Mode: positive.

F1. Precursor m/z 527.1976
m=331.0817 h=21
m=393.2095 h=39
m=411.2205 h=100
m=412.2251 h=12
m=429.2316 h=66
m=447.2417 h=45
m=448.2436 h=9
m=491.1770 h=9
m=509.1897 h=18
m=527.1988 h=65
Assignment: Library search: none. Formula candidates: C25H36ClN2O6S+ (93% of fragment height). Neutral losses: SO3 to 447.2417. Eluted at 4.3 min.

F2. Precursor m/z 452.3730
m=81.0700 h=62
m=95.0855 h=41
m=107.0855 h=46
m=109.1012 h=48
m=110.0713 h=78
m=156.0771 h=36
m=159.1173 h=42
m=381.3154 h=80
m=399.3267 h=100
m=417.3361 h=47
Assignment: Likely formula C27H46O4 ([M+NH4]+, ion C27H50NO4+). Likely class: Steroids and steroid derivatives. Confidence 0.93. Eluted at 4.1 min.
Peak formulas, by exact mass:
- 81.0700 = C6H9+
- 95.0855 = C7H11+
- 107.0855 = C8H11+
- 109.1012 = C8H13+
- 159.1173 = C12H15+
- 381.3154 = C27H41O+ loss of H9NO3
- 399.3267 = C27H43O2+ loss of 2 H2O + NH3
- 417.3361 = C27H45O3+ loss of H2O + NH3
Possible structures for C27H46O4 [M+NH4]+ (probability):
- 0.12 3alpha,7alpha,12alpha-trihydroxy-5beta-cholestan-26-al, CC(C=O)CCCC(C)C1CCC2C3C(O)CC4CC(O)CCC4(C)C3CC(O)C12C
- 0.04 5-Cholestene-3beta,7alpha,12alpha,25-tetrol, CC(CCCC(C)(C)O)C1CCC2C3C(O)C=C4CC(O)CCC4(C)C3CC(O)C12C
- 0.03 CC(CCC(O)C(C)(C)O)C1CCC2C3C(O)CC4CC(=O)CCC4(C)C3CCC12C
- 0.81 other

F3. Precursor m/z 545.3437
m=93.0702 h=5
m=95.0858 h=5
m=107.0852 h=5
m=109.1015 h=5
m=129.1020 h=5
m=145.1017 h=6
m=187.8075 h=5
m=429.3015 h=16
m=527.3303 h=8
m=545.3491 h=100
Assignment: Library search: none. No confident formula. Fragments with one fitting formula: 145.1017 C11H13+, 109.1015 C8H13+, 107.0852 C8H11+, 95.0858 C7H11+, 93.0702 C7H9+. Eluted at 4.4 min.

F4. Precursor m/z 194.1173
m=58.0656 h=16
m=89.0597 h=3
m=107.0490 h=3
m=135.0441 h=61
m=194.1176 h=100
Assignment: [M]+ of C11H16NO2; best candidate, uncertain: (4-carboxyphenyl)methyl-trimethylazanium, C[N+](C)(C)Cc1ccc(C(=O)O)cc1. Confidence 0.58. Eluted at 4.2 min.
Peak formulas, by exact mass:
- 58.0656 = C3H8N+
- 107.0490 = C7H7O+ loss of C4H9NO
- 135.0441 = C8H7O2+ loss of C3H9N
- 194.1176 = precursor
Possible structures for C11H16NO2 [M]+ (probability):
- 0.58 (4-carboxyphenyl)methyl-trimethylazanium, C[N+](C)(C)Cc1ccc(C(=O)O)cc1
- 0.06 (3-carboxyphenyl)methyl-trimethylazanium, C[N+](C)(C)Cc1cccc(C(=O)O)c1
- 0.36 other

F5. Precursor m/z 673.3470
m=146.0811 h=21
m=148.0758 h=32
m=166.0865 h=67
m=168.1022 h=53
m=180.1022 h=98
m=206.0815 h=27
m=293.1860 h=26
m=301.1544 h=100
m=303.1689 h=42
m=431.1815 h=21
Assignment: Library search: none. No confident formula. Fragments with one fitting formula: 146.0811 C6H12NO3+. Eluted at 4.3 min.

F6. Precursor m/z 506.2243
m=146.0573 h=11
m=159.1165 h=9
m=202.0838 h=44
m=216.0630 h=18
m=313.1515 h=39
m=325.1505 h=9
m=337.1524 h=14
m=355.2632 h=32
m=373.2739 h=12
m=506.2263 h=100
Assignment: Likely formula C26H33N3O6 ([M+Na]+, ion C26H33N3NaO6+). Confidence 0.73. Eluted at 4.1 min.
Peak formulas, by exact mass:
- 146.0573 = C7H9NNaO+
- 159.1165 = C12H15+
- 202.0838 = C10H13NNaO2+
- 216.0630 = C10H11NNaO3+
- 313.1515 = C16H22N2NaO3+
- 337.1524 = C18H22N2NaO3+
- 506.2263 = precursor

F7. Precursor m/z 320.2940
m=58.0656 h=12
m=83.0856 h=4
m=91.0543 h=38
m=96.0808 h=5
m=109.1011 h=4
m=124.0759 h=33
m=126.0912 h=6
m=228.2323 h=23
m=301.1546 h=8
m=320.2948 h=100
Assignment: Likely formula C21H38NO ([M]+, ion C21H38NO+). Likely class: Benzene and substituted derivatives. Confidence 0.87. Eluted at 4.4 min.
Peak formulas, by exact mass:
- 58.0656 = C3H8N+
- 83.0856 = C6H11+
- 91.0543 = C7H7+
- 96.0808 = C6H10N+
- 109.1011 = C8H13+
- 124.0759 = C7H10NO+
- 126.0912 = C7H12NO+
- 228.2323 = C14H30NO+ loss of C7H8
- 320.2948 = precursor
Possible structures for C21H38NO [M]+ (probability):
- 0.49 benzyl-(12-hydroxydodecyl)-dimethylazanium, C[N+](C)(CCCCCCCCCCCCO)Cc1ccccc1
- 0.08 benzyl-(11-hydroxydodecyl)-dimethylazanium, CC(O)CCCCCCCCCC[N+](C)(C)Cc1ccccc1
- 0.05 benzyl-(2-hydroxydodecyl)-dimethylazanium, CCCCCCCCCCC(O)C[N+](C)(C)Cc1ccccc1
- 0.38 other

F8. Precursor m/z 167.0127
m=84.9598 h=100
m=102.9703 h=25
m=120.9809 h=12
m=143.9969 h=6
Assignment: Likely inorganic or metal-containing ion. Confidence 0.80. Eluted at 4.3 min.

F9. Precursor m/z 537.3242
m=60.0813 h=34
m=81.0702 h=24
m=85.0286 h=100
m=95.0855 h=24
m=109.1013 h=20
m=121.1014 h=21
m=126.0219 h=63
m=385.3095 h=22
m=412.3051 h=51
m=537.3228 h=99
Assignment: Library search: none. No confident formula. Fragments with one fitting formula: 121.1014 C9H13+, 109.1013 C8H13+, 95.0855 C7H11+, 85.0286 C4H5O2+, 81.0702 C6H9+, 60.0813 C3H10N+. Eluted at 4.3 min.

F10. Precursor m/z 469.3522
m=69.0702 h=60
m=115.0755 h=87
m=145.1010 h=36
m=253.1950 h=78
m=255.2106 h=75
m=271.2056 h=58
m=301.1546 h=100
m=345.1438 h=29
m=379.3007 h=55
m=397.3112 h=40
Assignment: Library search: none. No confident formula. Fragments with one fitting formula: 145.1010 C11H13+, 115.0755 C6H11O2+, 69.0702 C5H9+. Eluted at 4.2 min.

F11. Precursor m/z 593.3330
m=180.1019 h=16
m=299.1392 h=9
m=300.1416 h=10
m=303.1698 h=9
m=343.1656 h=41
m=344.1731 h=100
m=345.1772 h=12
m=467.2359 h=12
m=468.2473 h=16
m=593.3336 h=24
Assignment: [M+H]+ of C33H44N4O6; best candidate, uncertain: Urobilinogen, CCC1=C(C)C(Cc2[nH]c(Cc3[nH]c(CC4NC(=O)C(C)=C4CC)c(C)c3CCC(=O)O)c(CCC(=O)O)c2C)NC1=O. Likely class: Tetrapyrroles and derivatives. Confidence 0.59. Eluted at 4.3 min.
Peak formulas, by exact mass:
- 180.1019 = C10H14NO2+
- 299.1392 = C17H19N2O3+
- 300.1416 = C12H20N4O5+•
- 303.1698 = C17H23N2O3+
- 343.1656 = C19H23N2O4+
- 344.1731 = C19H24N2O4+•
- 593.3336 = precursor
Possible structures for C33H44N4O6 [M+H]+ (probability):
- 0.59 Urobilinogen, CCC1=C(C)C(Cc2[nH]c(Cc3[nH]c(CC4NC(=O)C(C)=C4CC)c(C)c3CCC(=O)O)c(CCC(=O)O)c2C)NC1=O
- 0.05 CCC=C(C)C(Cc1[nH]c(C=C2N=C(CC3NC(=O)C(C)=C3CC)C(C)=C2CCC(=O)O)c(CCC(=O)O)c1C)NC=O
- 0.36 other

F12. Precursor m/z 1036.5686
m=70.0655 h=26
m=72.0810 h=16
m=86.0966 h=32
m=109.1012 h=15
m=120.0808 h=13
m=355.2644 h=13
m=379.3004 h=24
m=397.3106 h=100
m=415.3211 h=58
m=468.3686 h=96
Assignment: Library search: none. No confident formula. Fragments with one fitting formula: 120.0808 C8H10N+, 109.1012 C8H13+, 86.0966 C5H12N+, 72.0810 C4H10N+, 70.0655 C4H8N+. Eluted at 4.3 min.

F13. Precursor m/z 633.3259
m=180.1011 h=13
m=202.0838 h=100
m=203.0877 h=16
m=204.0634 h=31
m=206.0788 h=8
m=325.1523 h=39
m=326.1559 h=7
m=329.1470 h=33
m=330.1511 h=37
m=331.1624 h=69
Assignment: Likely formula C33H46N4O7 ([M+Na]+, ion C33H46N4NaO7+). This ion alone may not settle the call. Confidence 0.78. Eluted at 4.2 min.
Peak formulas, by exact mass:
- 202.0838 = C10H13NNaO2+
- 204.0634 = C9H11NNaO3+
- 206.0788 = C9H13NNaO3+

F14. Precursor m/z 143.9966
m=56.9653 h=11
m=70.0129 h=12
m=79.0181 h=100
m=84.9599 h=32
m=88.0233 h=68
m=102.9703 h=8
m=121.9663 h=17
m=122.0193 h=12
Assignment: Likely inorganic or metal-containing ion. A better scan would help confirm this. Confidence 0.77. Eluted at 4.3 min.

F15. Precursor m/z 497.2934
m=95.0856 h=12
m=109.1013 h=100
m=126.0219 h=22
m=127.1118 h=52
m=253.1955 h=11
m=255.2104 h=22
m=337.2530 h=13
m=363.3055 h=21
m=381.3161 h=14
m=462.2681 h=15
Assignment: Ion formula probably C27H45O6S+. Likely class: Steroids and steroid derivatives. Confidence 0.81. Eluted at 4.5 min.
Peak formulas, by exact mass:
- 95.0856 = C7H11+
- 109.1013 = C8H13+
- 127.1118 = C8H15O+
- 253.1955 = C19H25+
- 255.2104 = C19H27+
- 337.2530 = C24H33O+

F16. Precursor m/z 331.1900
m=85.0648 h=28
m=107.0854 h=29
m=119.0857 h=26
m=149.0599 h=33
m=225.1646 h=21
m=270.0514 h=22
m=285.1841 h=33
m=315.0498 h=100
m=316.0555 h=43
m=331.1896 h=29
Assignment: Composition C20H27O4+; not identified further. Confidence 0.95. Eluted at 4.2 min.
Peak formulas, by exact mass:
- 85.0648 = C5H9O+
- 107.0854 = C8H11+
- 119.0857 = C9H11+
- 149.0599 = C9H9O2+
- 225.1646 = C17H21+
- 285.1841 = C19H25O2+ loss of CH2O2
- 331.1896 = precursor

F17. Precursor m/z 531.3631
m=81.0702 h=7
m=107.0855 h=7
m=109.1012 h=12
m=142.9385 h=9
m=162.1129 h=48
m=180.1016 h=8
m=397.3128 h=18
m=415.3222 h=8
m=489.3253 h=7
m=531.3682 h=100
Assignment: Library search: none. No confident formula. Fragments with one fitting formula: 162.1129 C7H16NO3+, 109.1012 C8H13+, 107.0855 C8H11+, 81.0702 C6H9+. Eluted at 4.4 min.

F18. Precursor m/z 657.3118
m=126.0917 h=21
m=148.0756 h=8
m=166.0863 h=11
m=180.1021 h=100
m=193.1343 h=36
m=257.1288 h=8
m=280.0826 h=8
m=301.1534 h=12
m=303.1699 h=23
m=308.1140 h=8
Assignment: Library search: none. No confident formula. Fragments with one fitting formula: 126.0917 C7H12NO+. Eluted at 4.4 min.

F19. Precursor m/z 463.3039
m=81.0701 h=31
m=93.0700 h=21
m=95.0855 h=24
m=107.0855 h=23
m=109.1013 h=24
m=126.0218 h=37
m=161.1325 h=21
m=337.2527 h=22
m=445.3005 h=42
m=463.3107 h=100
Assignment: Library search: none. No confident formula. Fragments with one fitting formula: 161.1325 C12H17+, 109.1013 C8H13+, 107.0855 C8H11+, 95.0855 C7H11+, 93.0700 C7H9+, 81.0701 C6H9+. Eluted at 4.2 min.

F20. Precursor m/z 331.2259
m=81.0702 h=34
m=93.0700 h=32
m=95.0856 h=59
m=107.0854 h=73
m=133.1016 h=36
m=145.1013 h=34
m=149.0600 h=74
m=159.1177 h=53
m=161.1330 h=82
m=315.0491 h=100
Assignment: Likely formula C21H30O3 ([M+H]+, ion C21H31O3+). Likely class: Steroids and steroid derivatives. Confidence 0.82. Eluted at 4.3 min.
Peak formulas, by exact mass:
- 81.0702 = C6H9+
- 93.0700 = C7H9+
- 95.0856 = C7H11+
- 107.0854 = C8H11+
- 133.1016 = C10H13+
- 145.1013 = C11H13+
- 149.0600 = C9H9O2+
- 159.1177 = C12H15+
- 161.1330 = C12H17+
Possible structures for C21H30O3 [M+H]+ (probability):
- 0.19 Bezisterim, C#CC1(O)CCC2C3C(O)C=C4CC(O)CCC4(C)C3CCC21C
- 0.11 CC(=O)C1C(=O)C(=O)C2C3CCC4CCCCC4(C)C3CCC12C
- 0.06 CC12CCCCC1CCC1C2CCC2(C)C(C(=O)C=O)C(=O)CC12
- 0.06 CC12CCC3C(CCC4CCCCC43C)C1CC=C2C(=O)C(=O)O
- 0.06 CC12CCC3C(CCC4CC(CC(=O)O)=CCC43C)C1CCC2=O
- 0.52 other

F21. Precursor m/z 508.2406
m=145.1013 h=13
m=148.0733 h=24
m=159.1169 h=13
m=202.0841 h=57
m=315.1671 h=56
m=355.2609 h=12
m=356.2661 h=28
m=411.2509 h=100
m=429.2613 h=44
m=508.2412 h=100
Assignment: Likely formula C26H35N3O6 ([M+Na]+, ion C26H35N3NaO6+). This ion alone may not settle the call. Confidence 0.73. Eluted at 4.2 min.
Peak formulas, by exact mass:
- 145.1013 = C11H13+
- 148.0733 = C7H11NNaO+
- 159.1169 = C12H15+
- 202.0841 = C10H13NNaO2+
- 315.1671 = C16H24N2NaO3+
- 429.2613 = C24H35N3O4+•
- 508.2412 = precursor

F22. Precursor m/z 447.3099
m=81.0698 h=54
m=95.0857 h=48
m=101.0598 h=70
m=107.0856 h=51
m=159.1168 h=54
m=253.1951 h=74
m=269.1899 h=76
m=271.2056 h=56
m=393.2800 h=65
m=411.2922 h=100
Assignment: Composition C27H43O5+; not identified further. Confidence 1.00. Eluted at 4.2 min.
Peak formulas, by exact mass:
- 81.0698 = C6H9+
- 95.0857 = C7H11+
- 101.0598 = C5H9O2+
- 107.0856 = C8H11+
- 159.1168 = C12H15+
- 253.1951 = C19H25+
- 269.1899 = C19H25O+
- 271.2056 = C19H27O+
- 393.2800 = C27H37O2+ loss of 3 H2O

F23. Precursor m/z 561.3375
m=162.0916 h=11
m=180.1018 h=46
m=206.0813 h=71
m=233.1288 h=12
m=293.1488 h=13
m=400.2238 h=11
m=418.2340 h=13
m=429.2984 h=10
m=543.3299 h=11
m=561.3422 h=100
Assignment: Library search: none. No confident formula. Eluted at 4.2 min.

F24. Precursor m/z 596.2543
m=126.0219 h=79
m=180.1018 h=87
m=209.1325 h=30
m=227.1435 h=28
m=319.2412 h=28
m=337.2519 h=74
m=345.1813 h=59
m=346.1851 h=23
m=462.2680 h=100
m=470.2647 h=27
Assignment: [M+H]+ of C26H45NO10S2; a weak lead is 3-Sulfocholyltaurine, CC(CCC(=O)NCCS(=O)(=O)O)C1CCC2C3C(O)CC4CC(OS(=O)(=O)O)CCC4(C)C3CC(O)C12C or something close to it. Likely class: Steroids and steroid derivatives. Confidence 0.51. Eluted at 4.2 min.
Peak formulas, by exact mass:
- 126.0219 = C2H8NO3S+
- 180.1018 = C10H14NO2+
- 209.1325 = C16H17+
- 227.1435 = C16H19O+
- 319.2412 = C24H31+
- 337.2519 = C24H33O+
- 462.2680 = C22H40NO9+
Possible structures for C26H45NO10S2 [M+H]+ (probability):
- 0.13 3-Sulfocholyltaurine, CC(CCC(=O)NCCS(=O)(=O)O)C1CCC2C3C(O)CC4CC(OS(=O)(=O)O)CCC4(C)C3CC(O)C12C
- 0.05 CC(CCC(=O)NCCS(=O)(=O)O)C1CCC2C3C(OS(=O)(=O)O)CC4CC(O)CCC4(C)C3CC(O)C12C
- 0.04 CC(CCC(=O)NCCS(=O)(=O)O)C1CCC2C3C(O)CC4CC(O)CCC4(C)C3CC(OS(=O)(=O)O)C12C (in silico)
- 0.03 CC(CCC(=O)NCCS(=O)(=O)O)C1CCC2C3C(OS(=O)(=O)O)C(O)C4CC(O)CCC4(C)C3CCC12C
- 0.75 other

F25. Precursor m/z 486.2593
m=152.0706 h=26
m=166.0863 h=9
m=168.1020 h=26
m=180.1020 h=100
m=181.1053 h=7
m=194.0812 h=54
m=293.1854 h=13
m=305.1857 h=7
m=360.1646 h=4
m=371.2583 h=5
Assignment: Likely formula C26H35N3O6 ([M+H]+, ion C26H36N3O6+). Confidence 0.81. Eluted at 4.2 min.
Peak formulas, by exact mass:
- 152.0706 = C8H10NO2+
- 166.0863 = C9H12NO2+
- 168.1020 = C9H14NO2+
- 180.1020 = C10H14NO2+
- 194.0812 = C10H12NO3+
- 293.1854 = C16H25N2O3+
- 305.1857 = C17H25N2O3+
- 371.2583 = C24H35O3+
Possible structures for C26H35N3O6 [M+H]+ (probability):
- 0.12 CCC1C(=O)NC(Cc2[nH]c(Cc3[nH]c(C=O)c(C)c3CCC(=O)O)c(CCC(=O)O)c2C)C1C (in silico)
- 0.88 other

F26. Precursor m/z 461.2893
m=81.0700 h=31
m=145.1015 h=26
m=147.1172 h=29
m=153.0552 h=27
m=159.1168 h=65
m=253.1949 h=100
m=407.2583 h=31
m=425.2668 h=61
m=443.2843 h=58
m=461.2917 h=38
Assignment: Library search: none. No confident formula. Neutral losses: 3 H2O to 407.2583. Fragments with one fitting formula: 159.1168 C12H15+, 153.0552 C8H9O3+, 147.1172 C11H15+, 145.1015 C11H13+, 81.0700 C6H9+. Eluted at 4.4 min.

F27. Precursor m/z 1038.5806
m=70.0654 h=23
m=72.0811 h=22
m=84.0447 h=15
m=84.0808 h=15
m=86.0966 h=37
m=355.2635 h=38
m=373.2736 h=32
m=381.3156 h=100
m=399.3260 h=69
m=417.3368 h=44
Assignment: Ion formula probably C50H88NO21+. Likely class: Steroids and steroid derivatives. Confidence 0.53. Eluted at 4.4 min.
Peak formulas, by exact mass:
- 355.2635 = C24H35O2+
- 373.2736 = C24H37O3+
- 381.3156 = C27H41O+
- 399.3260 = C27H43O2+
- 417.3368 = C27H45O3+

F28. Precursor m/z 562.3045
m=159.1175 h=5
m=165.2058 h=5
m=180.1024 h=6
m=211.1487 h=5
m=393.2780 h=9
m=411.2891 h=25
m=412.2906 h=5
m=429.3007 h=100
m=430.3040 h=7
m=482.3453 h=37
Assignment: Composition C27H48NO9S+; not identified further. A better scan would help confirm this. Eluted at 4.3 min.

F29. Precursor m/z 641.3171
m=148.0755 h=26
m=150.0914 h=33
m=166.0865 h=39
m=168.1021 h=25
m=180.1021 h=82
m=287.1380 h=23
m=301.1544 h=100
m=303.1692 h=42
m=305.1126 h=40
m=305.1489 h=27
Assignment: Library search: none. No confident formula. Fragments with one fitting formula: 150.0914 C9H12NO+. Eluted at 4.2 min.

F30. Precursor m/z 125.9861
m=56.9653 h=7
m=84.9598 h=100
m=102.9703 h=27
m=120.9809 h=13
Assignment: Likely calcium adduct ion: CaC3H4NO2+. Confidence 0.65. Eluted at 4.1 min.

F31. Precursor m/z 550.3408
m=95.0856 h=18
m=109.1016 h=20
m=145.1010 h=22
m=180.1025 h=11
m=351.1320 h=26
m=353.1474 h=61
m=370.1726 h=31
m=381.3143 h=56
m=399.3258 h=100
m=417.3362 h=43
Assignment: Composition C27H52NO8S+; not identified further. Eluted at 4.1 min.

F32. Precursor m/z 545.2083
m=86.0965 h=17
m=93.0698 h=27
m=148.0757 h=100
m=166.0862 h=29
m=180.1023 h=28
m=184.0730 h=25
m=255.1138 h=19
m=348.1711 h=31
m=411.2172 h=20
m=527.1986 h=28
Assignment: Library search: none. No confident formula. Neutral losses: H2O to 527.1986. Fragments with one fitting formula: 93.0698 C7H9+, 86.0965 C5H12N+. Eluted at 4.3 min.

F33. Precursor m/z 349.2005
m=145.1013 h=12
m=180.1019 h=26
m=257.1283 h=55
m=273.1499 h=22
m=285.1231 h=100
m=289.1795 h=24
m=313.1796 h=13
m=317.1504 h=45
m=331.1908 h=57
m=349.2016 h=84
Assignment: Composition C20H29O5+; not identified further. Eluted at 4.1 min.

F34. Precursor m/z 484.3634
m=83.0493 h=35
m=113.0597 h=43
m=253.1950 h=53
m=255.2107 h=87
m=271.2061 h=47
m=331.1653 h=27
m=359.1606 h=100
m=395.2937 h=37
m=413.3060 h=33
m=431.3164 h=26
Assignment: Likely formula C27H46O6 ([M+NH4]+, ion C27H50NO6+). Likely class: Steroids and steroid derivatives. Confidence 0.95. Eluted at 4.3 min.
Peak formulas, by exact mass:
- 83.0493 = C5H7O+
- 113.0597 = C6H9O2+
- 253.1950 = C19H25+
- 255.2107 = C19H27+
- 395.2937 = C27H39O2+ loss of H11NO4
- 413.3060 = C27H41O3+ loss of H9NO3
- 431.3164 = C27H43O4+ loss of 2 H2O + NH3
